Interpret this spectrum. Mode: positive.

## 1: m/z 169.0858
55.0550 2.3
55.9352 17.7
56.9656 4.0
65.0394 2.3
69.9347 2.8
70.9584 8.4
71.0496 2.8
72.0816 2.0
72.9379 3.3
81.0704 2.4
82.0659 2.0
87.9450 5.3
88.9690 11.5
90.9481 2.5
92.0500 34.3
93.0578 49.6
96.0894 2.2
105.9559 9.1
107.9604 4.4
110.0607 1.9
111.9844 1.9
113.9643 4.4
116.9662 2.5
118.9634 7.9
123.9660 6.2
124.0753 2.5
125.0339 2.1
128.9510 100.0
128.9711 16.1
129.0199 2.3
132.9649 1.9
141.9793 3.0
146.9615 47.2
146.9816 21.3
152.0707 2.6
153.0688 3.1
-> Best ion formula, uncertain: C9H13O3+. The call may need more than this one scan. Much of the strong signal is not assigned to this ion. Elutes at 0.6 min.

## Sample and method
Mass spectrometer: Q Exactive Plus
Method: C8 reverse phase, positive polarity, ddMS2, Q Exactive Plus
Run type: pooled QC
Data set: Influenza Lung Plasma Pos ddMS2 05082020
